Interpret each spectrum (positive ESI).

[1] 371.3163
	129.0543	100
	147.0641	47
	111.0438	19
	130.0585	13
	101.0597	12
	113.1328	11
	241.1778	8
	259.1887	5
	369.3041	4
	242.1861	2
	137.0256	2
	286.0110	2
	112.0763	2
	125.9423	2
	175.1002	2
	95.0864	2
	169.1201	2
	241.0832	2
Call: Ion formula C22H43O4+; adduct and structure open. A better scan would help confirm this. RT 8.4 min.
Peaks: 129.0543 C6H9O3+; 113.1328 C8H17+; 111.0438 C6H7O2+; 101.0597 C5H9O2+

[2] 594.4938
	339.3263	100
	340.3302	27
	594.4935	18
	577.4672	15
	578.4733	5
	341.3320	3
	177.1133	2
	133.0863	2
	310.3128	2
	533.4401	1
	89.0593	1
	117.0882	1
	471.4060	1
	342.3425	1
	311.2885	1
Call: C32H68NO8+; most likely C32H64O8 as [M+NH4]+. No structure assigned. Some main peaks are unassigned, so the spectrum may be mixed. RT 8.7 min.

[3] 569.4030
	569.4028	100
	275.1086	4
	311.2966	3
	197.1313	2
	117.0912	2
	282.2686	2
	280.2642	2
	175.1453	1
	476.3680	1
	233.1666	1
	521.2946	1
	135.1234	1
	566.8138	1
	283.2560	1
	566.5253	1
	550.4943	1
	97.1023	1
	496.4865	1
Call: Tentative composition C30H58NaO8+. A better scan would help confirm this. RT 8.6 min.

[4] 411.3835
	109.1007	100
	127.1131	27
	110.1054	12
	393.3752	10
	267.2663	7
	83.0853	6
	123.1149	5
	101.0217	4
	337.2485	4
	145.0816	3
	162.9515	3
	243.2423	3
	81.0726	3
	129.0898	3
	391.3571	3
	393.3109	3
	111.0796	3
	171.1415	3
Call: Ion formula C26H51O3+; adduct and structure open. A better scan would help confirm this. RT 8.4 min.
Peaks: 109.1007 C8H13+; 83.0853 C6H11+

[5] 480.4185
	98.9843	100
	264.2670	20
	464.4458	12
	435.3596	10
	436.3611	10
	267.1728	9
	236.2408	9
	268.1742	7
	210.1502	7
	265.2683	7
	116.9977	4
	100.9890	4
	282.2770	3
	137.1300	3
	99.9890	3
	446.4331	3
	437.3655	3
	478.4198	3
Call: C26H59NO4P+; most likely C26H55O4P as [M+NH4]+. No structure assigned. Likely class: Organic phosphoric acids and derivatives. A better scan would help confirm this. RT 8.8 min.
Peaks: 435.3596 C24H52O4P+ (C2H7N lost); 267.1728 C12H28O4P+; 98.9843 H4O4P+
Structure candidates for C26H55O4P [M+NH4]+, most likely first: didodecyl ethyl phosphate, CCCCCCCCCCCCOP(=O)(OCC)OCCCCCCCCCCCC: 26%; something else: 74%

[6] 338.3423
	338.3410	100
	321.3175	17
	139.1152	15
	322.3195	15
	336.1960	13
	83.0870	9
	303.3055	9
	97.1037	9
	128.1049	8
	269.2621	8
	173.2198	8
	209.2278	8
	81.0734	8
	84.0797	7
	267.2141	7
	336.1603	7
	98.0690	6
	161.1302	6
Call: Tentative composition C22H44NO+. RT 8.4 min.

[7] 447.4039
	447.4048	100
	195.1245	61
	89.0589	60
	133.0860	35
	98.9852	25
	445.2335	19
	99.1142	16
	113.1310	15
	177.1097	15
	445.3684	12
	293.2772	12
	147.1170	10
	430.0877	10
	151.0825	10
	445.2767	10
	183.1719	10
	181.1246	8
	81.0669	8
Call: Ion formula C26H55O5+; adduct and structure open. A better scan would help confirm this. RT 8.6 min.

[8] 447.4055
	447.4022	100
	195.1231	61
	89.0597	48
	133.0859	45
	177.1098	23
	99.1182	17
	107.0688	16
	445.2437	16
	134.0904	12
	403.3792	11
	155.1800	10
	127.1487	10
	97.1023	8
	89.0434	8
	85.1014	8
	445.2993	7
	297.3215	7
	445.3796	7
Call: C26H55O5+; most likely C26H54O5 as [M+H]+. No structure assigned. RT 8.6 min.
Peaks: 447.4022 C26H55O5+ (precursor); 403.3792 C24H51O4+ (C2H4O lost); 195.1231 C8H19O5+; 155.1800 C11H23+; 127.1487 C9H19+; 85.1014 C6H13+
Structure candidates for C26H54O5 [M+H]+, most likely first: 2-[2-[2-(2-octadecoxyethoxy)ethoxy]ethoxy]ethanol, CCCCCCCCCCCCCCCCCCOCCOCCOCCOCCO: 49%; something else: 51%

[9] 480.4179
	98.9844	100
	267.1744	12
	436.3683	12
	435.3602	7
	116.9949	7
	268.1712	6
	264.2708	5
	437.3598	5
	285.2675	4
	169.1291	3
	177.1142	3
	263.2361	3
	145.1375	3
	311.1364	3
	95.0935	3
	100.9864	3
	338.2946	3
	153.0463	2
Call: C26H59NO4P+; most likely C26H55O4P as [M+NH4]+. No structure assigned. Likely class: Organic phosphoric acids and derivatives. RT 8.8 min.
Peaks: 435.3602 C24H52O4P+ (C2H7N lost); 98.9844 H4O4P+
Structure candidates for C26H55O4P [M+NH4]+, most likely first: didodecyl ethyl phosphate, CCCCCCCCCCCCOP(=O)(OCC)OCCCCCCCCCCCC: 30%; something else: 70%

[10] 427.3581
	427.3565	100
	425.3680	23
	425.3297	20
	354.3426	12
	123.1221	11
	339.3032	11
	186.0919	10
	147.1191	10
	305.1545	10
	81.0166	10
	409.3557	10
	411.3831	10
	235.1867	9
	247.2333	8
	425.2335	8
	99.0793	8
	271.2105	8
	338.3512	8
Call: Tentative composition C29H47O2+. A better scan would help confirm this. RT 8.5 min.

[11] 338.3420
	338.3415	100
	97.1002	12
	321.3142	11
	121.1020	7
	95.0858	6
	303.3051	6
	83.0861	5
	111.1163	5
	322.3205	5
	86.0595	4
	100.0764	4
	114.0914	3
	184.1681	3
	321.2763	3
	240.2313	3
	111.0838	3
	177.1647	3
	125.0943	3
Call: Ion formula C22H44NO+; adduct and structure open. RT 8.4 min.

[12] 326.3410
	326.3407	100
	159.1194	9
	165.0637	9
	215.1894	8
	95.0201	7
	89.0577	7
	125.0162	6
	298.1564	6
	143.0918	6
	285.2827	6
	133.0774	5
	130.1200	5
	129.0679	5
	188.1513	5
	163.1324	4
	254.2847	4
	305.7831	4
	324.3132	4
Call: Tentative composition C21H44NO+. A better scan would help confirm this. RT 8.4 min.

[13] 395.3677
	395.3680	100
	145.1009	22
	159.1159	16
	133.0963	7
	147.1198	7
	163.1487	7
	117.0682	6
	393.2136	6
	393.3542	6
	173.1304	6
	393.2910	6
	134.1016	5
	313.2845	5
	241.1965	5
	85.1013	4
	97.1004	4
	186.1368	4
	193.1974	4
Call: Ion formula C29H47+; adduct and structure open. RT 8.5 min.

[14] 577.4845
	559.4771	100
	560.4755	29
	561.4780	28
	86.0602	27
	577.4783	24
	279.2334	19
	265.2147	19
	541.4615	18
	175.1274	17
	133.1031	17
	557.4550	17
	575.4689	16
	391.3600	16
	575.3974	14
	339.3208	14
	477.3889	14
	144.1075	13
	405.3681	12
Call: Ion formula C36H65O5+; adduct and structure open. A better scan would help confirm this. RT 8.6 min.

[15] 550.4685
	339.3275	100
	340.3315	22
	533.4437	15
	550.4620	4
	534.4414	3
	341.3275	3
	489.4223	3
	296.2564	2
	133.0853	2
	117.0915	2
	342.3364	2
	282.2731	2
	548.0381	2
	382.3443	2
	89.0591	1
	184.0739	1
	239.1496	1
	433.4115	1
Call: C30H64NO7+; most likely C30H60O7 as [M+NH4]+. No structure assigned. Some main peaks are unassigned, so the spectrum may be mixed. RT 8.7 min.

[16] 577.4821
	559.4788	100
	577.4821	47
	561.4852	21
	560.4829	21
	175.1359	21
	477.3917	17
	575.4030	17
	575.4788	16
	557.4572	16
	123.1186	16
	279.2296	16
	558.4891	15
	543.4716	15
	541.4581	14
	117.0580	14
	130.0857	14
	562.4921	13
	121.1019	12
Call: Ion formula C36H65O5+; adduct and structure open. A better scan would help confirm this. RT 8.6 min.

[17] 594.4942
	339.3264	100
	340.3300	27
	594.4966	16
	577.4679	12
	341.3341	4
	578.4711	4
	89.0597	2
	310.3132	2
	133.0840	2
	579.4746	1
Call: Tentative composition C32H68NO8+. Another ion of the same compound would help confirm this. Some main peaks are unassigned, so the spectrum may be mixed. RT 8.7 min.

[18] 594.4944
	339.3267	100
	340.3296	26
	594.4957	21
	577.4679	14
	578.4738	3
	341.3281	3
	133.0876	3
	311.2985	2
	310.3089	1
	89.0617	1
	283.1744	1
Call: C32H68NO8+; most likely C32H64O8 as [M+NH4]+. No structure assigned. Some main peaks are unassigned, so the spectrum may be mixed. RT 8.7 min.

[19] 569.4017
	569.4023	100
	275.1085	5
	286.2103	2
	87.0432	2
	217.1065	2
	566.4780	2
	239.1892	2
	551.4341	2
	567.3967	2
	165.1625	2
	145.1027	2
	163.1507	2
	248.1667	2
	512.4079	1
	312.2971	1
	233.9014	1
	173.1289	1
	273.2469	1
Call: Tentative composition C30H58NaO8+. A better scan would help confirm this. RT 8.5 min.

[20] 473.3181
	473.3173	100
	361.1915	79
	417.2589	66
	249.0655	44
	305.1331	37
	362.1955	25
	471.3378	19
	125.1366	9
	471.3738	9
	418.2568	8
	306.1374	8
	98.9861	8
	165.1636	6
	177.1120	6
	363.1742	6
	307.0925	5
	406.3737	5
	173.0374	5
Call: Ion formula C29H46O3P+; adduct and structure open. A better scan would help confirm this. RT 8.4 min.

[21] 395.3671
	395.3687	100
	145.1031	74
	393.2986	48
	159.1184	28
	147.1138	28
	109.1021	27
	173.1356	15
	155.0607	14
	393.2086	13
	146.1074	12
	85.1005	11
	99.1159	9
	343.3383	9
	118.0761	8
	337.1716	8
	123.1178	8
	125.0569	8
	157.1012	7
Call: Ion formula C29H47+; adduct and structure open. A better scan would help confirm this. Some main peaks are unassigned, so the spectrum may be mixed. RT 8.4 min.

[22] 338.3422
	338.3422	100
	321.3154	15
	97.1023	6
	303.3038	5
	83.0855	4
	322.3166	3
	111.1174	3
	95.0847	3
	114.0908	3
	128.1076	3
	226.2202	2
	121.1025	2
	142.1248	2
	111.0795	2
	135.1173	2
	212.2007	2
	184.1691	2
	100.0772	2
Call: A weak lead: FA 22:1 amide, C22H43NO, [M+H]+. RT 8.4 min.
Peaks: 338.3422 C22H44NO+ (precursor); 321.3154 C22H41O+ (NH3 lost); 303.3038 C22H39+ (H2O + NH3 lost); 212.2007 C13H26NO+ (C9H18 lost); 184.1691 C11H22NO+ (C11H22 lost); 135.1173 C10H15+; 128.1076 C7H14NO+; 114.0908 C6H12NO+; 111.1174 C8H15+; 95.0847 C7H11+; 83.0855 C6H11+

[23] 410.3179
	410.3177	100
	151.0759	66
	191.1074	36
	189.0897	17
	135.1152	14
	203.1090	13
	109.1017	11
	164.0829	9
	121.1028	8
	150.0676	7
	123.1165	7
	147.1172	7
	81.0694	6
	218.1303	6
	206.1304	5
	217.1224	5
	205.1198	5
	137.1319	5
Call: By mass alone: 151.0759 C9H11O2+, 147.1172 C11H15+, 123.1165 C9H15+, 109.1017 C8H13+, 81.0694 C6H9+. RT 8.5 min.

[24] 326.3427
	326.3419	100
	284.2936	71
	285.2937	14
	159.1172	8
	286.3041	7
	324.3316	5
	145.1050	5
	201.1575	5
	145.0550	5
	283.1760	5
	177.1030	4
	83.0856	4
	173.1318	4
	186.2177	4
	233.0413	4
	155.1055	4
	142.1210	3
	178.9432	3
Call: Ion formula C21H44NO+; adduct and structure open. A better scan would help confirm this. RT 8.5 min.

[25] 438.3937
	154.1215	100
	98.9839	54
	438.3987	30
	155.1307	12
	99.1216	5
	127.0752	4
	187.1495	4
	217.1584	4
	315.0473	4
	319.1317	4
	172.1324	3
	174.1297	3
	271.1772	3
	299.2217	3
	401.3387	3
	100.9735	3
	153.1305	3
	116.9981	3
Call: Tentative composition C27H52NO3+. A better scan would help confirm this. RT 8.4 min.

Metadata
Sample origin: Homo sapiens
MS platform: maXis impact HD
Extract: 90% ethanol-water
Material: stool (fecal swab)
Method: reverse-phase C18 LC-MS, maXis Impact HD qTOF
Data set: American Gut Phase 1 - Metabolomics
Keywords: human, stool, fecal, metabolome
